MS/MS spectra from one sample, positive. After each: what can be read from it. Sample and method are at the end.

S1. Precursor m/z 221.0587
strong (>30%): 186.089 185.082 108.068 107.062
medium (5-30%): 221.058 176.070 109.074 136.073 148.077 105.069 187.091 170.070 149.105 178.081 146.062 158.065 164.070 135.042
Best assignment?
C10H10ClN4+; most likely C10H9ClN4 as [M+H]+. No structure assigned. A better scan would help confirm this. Estimated probability 0.89. Eluted at 0.6 min.
Candidates for C10H9ClN4 [M+H]+, with the chance of each: 4-N-(6-chloropyridazin-3-yl)benzene-1,4-diamine, Nc1ccc(Nc2ccc(Cl)nn2)cc1: 26%; 4-N-(5-chloropyrimidin-2-yl)benzene-1,4-diamine, Nc1ccc(Nc2ncc(Cl)cn2)cc1: 4%; Nc1ccc(Nc2nccc(Cl)n2)cc1 (in silico): 3%; something else: 67%
Peak assignments: 105.069 = C8H9+; 108.068 = C6H8N2+•; 136.073 = C6H8N4+•; 170.070 = C10H8N3+ loss of H2ClN; 185.082 = C10H9N4+ loss of HCl; 186.089 = C10H10N4+•; 221.058 = C10H10ClN4+ precursor

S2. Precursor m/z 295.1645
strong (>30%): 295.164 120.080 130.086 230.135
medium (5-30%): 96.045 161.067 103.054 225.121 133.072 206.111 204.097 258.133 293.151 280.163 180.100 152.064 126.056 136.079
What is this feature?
Ion formula probably C15H23N2O4+. A better scan would help confirm this. Eluted at 0.7 min.

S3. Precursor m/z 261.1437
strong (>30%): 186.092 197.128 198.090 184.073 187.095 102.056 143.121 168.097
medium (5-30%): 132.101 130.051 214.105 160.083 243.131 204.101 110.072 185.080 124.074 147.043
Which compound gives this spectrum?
Neutral losses: CH2O2 + H2O to 197.128. No formula scored well. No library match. Eluted at 0.7 min.

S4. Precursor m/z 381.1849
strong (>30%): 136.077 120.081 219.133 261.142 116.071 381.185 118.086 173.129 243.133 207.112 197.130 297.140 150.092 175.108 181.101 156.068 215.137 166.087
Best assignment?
Ion formula probably C15H29N2O9+. This spectrum alone may not be enough to confirm it. Eluted at 0.7 min.

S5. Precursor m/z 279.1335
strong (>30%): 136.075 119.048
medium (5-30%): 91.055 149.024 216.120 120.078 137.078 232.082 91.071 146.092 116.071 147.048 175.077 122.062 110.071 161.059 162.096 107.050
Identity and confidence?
C14H19N2O4+; most likely C14H18N2O4 as [M+H]+. No structure assigned. A better scan would help confirm this. Estimated probability 0.77. Eluted at 0.8 min.
Peak assignments: 116.071 = C5H10NO2+; 119.048 = C8H7O+; 136.075 = C8H10NO+; 161.059 = C10H9O2+; 232.082 = C12H12N2O3+•

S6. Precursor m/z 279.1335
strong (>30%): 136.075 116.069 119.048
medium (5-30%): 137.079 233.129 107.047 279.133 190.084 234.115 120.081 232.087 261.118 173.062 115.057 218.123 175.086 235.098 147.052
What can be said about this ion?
C14H19N2O4+; most likely C14H18N2O4 as [M+H]+. No structure assigned. A better scan would help confirm this. Estimated probability 0.71. Eluted at 0.8 min.
Peak assignments: 116.069 = C5H10NO2+; 119.048 = C8H7O+; 136.075 = C8H10NO+; 175.086 = C10H11N2O+; 190.084 = C11H12NO2+ loss of C3H7NO2; 279.133 = C14H19N2O4+ precursor

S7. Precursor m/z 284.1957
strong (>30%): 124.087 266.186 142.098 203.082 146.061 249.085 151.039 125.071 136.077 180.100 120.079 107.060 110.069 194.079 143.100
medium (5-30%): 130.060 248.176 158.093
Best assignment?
Neutral losses: H2O to 266.186. Candidate ion formulas, none certain: C12H31NO4P+ (score 0.50, explains 40%); C14H26N3O3+ (score 0.12, explains 58%). Assuming C12H31NO4P+: assigned ions: 266.186 C12H29NO3P+, 120.079 C8H10N+. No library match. Eluted at 0.8 min.

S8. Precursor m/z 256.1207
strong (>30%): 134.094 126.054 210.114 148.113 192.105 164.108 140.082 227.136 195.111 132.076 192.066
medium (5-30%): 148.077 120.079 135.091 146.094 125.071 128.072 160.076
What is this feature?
Neutral losses: CH2O2 + H2O to 192.105. Low-mass fragments fit 120.079 C8H10N+. Commonly read as 120.079 (phenylalanine immonium), though other structures fit. No formula scored well. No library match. Eluted at 0.8 min.

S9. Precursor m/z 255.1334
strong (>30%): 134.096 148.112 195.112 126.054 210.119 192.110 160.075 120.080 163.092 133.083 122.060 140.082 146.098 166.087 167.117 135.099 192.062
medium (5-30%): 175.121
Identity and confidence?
Ion formula probably C12H19N2O4+. A better scan would help confirm this. Estimated probability 0.69. Eluted at 0.8 min.
Peak assignments: 120.080 = C8H10N+; 126.054 = C6H8NO2+; 134.096 = C9H12N+; 148.112 = C10H14N+; 160.075 = C10H10NO+ loss of C2H9NO3; 167.117 = C9H15N2O+ loss of C3H4O3; 175.121 = C11H15N2+ loss of CH4O4; 195.112 = C10H15N2O2+ loss of C2H4O2

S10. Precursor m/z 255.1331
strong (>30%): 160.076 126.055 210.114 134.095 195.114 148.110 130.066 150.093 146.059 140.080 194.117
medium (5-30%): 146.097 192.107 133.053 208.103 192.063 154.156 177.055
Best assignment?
Ion formula probably C12H19N2O4+. A better scan would help confirm this. Eluted at 1.0 min.

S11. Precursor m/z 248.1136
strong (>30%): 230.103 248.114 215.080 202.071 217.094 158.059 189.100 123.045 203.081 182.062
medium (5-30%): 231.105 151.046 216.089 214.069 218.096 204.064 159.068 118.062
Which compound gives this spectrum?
Ion formula probably C11H14N5O2+. A better scan would help confirm this. Eluted at 1.0 min.

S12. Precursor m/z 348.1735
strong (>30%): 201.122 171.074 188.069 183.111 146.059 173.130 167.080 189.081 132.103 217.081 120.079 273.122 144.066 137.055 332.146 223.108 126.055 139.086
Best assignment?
C14H26N3O7+; most likely C14H25N3O7 as [M+H]+. No structure assigned. A better scan would help confirm this. Estimated probability 0.82. Eluted at 1.0 min.
Candidates for C14H25N3O7 [M+H]+, with the chance of each: Ser-Glu-Ile, CCC(C)C(NC(=O)C(CCC(=O)O)NC(=O)C(N)CO)C(=O)O: 7%; Ser-Glu-Leu, CC(C)CC(NC(=O)C(CCC(=O)O)NC(=O)C(N)CO)C(=O)O: 3%; something else: 90%
Peak assignments: 120.079 = C8H10N+; 137.055 = C3H9N2O4+; 139.086 = C7H11N2O+; 146.059 = C9H8NO+; 167.080 = C8H11N2O2+; 183.111 = C9H15N2O2+; 188.069 = C11H10NO2+; 201.122 = C9H17N2O3+; 217.081 = C8H13N2O5+

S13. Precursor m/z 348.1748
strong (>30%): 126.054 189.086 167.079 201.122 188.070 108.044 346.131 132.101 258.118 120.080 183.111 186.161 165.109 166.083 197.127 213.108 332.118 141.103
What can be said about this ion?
C14H26N3O7+; most likely C14H25N3O7 as [M+H]+. No structure assigned. A better scan would help confirm this. Estimated probability 0.85. Eluted at 1.0 min.
Candidates for C14H25N3O7 [M+H]+, with the chance of each: Ser-Glu-Leu, CC(C)CC(NC(=O)C(CCC(=O)O)NC(=O)C(N)CO)C(=O)O: 10%; Ser-Glu-Ile, CCC(C)C(NC(=O)C(CCC(=O)O)NC(=O)C(N)CO)C(=O)O: 8%; something else: 82%
Peak assignments: 108.044 = C6H6NO+; 120.080 = C8H10N+; 126.054 = C6H8NO2+; 132.101 = C6H14NO2+; 167.079 = C8H11N2O2+; 183.111 = C9H15N2O2+; 188.070 = C11H10NO2+; 189.086 = C7H13N2O4+; 197.127 = C10H17N2O2+; 201.122 = C9H17N2O3+; 213.108 = C6H17N2O6+; 258.118 = C11H18N2O5+•

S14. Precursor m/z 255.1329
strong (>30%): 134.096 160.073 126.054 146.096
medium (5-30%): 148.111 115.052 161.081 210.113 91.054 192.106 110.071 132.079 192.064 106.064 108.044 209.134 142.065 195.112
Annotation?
Ion formula probably C12H19N2O4+. Another ion of the same compound would help confirm this. Estimated probability 0.83. Eluted at 1.0 min.
Peak assignments: 91.054 = C7H7+; 106.064 = C7H8N+; 108.044 = C6H6NO+; 115.052 = C9H7+; 126.054 = C6H8NO2+; 132.079 = C9H10N+; 134.096 = C9H12N+; 142.065 = C10H8N+; 146.096 = C10H12N+; 148.111 = C10H14N+; 161.081 = C7H13O4+ loss of C5H6N2; 192.064 = C10H10NO3+ loss of C2H9NO; 195.112 = C10H15N2O2+ loss of C2H4O2

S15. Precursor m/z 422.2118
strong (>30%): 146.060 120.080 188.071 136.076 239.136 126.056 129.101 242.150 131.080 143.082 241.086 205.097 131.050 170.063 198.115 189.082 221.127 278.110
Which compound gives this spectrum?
Neutral losses: C6H12O6 to 242.150. Low-mass fragments fit 131.080 C5H11N2O2+, 120.080 C8H10N+. Commonly read as 120.080 (phenylalanine immonium), though other structures fit. No formula scored well. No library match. Eluted at 1.1 min.

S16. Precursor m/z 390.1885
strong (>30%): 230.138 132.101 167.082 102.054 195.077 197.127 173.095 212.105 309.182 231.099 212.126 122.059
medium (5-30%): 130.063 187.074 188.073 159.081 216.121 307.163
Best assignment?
Ion formula probably C21H28NO6+. Estimated probability 0.54. Eluted at 1.1 min.
Peak assignments: 102.054 = C4H8NO2+; 122.059 = C7H8NO+; 130.063 = C9H8N+; 132.101 = C6H14NO2+; 173.095 = C12H13O+; 187.074 = C12H11O2+; 212.105 = C14H14NO+; 212.126 = C11H18NO3+; 216.121 = C10H18NO4+; 230.138 = C11H20NO4+; 231.099 = C14H15O3+

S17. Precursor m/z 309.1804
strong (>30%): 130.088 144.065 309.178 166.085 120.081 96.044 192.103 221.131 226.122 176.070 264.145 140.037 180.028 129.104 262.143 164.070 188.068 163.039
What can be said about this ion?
Low-mass fragments fit 144.065 C6H10NO3+, 120.081 C8H10N+, 96.044 C5H6NO+. Commonly read as 120.081 (phenylalanine immonium), though other structures fit. No formula scored well. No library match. Eluted at 1.2 min.

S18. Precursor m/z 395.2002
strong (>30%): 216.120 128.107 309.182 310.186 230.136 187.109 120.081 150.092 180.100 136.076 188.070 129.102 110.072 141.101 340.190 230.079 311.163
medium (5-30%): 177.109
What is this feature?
Low-mass fragments fit 136.076 C8H10NO+, 120.081 C8H10N+. Commonly read as 136.076 (tyrosine immonium), 120.081 (phenylalanine immonium), though other structures fit. No formula scored well. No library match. Eluted at 1.2 min.

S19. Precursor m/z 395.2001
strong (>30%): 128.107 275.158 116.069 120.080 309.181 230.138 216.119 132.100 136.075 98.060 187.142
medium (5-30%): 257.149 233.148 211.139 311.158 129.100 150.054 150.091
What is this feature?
Neutral losses: C6H10O5 to 233.148. Low-mass fragments fit 150.091 C9H12NO+, 136.075 C8H10NO+, 128.107 C7H14NO+, 120.080 C8H10N+, 116.069 C5H10NO2+, 98.060 C5H8NO+. Commonly read as 136.075 (tyrosine immonium), 120.080 (phenylalanine immonium), though other structures fit. No formula scored well. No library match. Eluted at 1.3 min.

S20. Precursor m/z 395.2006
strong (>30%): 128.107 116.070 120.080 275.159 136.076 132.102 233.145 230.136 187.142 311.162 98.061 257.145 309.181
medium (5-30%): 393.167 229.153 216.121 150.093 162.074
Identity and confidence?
Low-mass fragments fit 128.107 C7H14NO+, 120.080 C8H10N+, 116.070 C5H10NO2+. Commonly read as 120.080 (phenylalanine immonium), though other structures fit. No formula scored well. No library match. Eluted at 1.4 min.

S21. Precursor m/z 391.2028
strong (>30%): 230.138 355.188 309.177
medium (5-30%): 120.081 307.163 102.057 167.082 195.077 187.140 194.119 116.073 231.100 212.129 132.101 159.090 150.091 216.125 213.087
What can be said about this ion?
C17H31N2O8+; most likely C17H30N2O8 as [M+H]+. No structure assigned. Likely class: Carboxylic acids and derivatives. A better scan would help confirm this. Estimated probability 0.80. Eluted at 1.4 min.
Candidates for C17H30N2O8 [M+H]+, with the chance of each: CC(C)CC(NCC(=O)C(O)C(O)C(O)CO)C(=O)N1CCCC1C(=O)O (in silico): 14%; something else: 86%
Peak assignments: 120.081 = C8H10N+; 132.101 = C6H14NO2+; 150.091 = C9H12NO+; 159.090 = C10H11N2+; 212.129 = C14H16N2+•; 230.138 = C11H20NO4+; 231.100 = C14H15O3+; 307.163 = C16H23N2O4+ loss of CH8O4; 309.177 = C16H25N2O4+ loss of CH6O4

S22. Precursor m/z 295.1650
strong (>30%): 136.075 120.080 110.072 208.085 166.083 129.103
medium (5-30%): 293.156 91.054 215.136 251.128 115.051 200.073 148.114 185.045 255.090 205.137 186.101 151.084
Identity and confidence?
Ion formula probably C15H23N2O4+. A better scan would help confirm this. Eluted at 1.4 min.

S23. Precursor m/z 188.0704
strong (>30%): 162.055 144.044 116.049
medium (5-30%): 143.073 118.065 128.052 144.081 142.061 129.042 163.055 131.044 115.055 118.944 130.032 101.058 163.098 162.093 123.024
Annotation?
Ion formula C11H10NO2+; adduct and structure open. A better scan would help confirm this. Estimated probability 0.96. Eluted at 1.4 min.
Peak assignments: 116.049 = C8H6N+ loss of C3H4O2; 118.065 = C8H8N+ loss of C3H2O2; 144.044 = C9H6NO+ loss of C2H4O; 162.055 = C9H8NO2+ loss of C2H2

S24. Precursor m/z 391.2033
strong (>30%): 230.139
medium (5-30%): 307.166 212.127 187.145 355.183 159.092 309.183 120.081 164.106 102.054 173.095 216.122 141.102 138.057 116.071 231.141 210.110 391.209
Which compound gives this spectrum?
Ion formula probably C17H31N2O8+. A better scan would help confirm this. Estimated probability 0.69. Eluted at 1.4 min.
Candidates for C17H30N2O8 [M+H]+, with the chance of each: CC(C)CC(NCC(=O)C(O)C(O)C(O)CO)C(=O)N1CCCC1C(=O)O (in silico): 8%; CCC(C)C(NCC(=O)C(O)C(O)C(O)CO)C(=O)N1CCCC1C(=O)O (in silico): 3%; something else: 89%
Peak assignments: 102.054 = C4H8NO2+; 120.081 = C8H10N+; 141.102 = C7H13N2O+; 164.106 = C10H14NO+; 173.095 = C12H13O+; 210.110 = C11H16NO3+; 212.127 = C11H18NO3+; 216.122 = C10H18NO4+; 230.139 = C14H18N2O+•; 355.183 = C17H27N2O6+ loss of 2 H2O; 391.209 = C17H31N2O8+ precursor

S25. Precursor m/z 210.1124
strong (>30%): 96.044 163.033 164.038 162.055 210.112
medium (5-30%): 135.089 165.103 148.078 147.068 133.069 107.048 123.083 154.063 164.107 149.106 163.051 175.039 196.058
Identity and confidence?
Ion formula probably C11H16NO3+. A better scan would help confirm this. Much of the strong signal is not assigned to this ion. Eluted at 1.4 min.

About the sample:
Organisms in the study include: Homo sapiens, Rattus norvegicus
MS platform: maXis
Preparation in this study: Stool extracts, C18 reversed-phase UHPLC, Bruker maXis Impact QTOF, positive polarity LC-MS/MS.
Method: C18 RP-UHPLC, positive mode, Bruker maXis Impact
Material: stool
Title: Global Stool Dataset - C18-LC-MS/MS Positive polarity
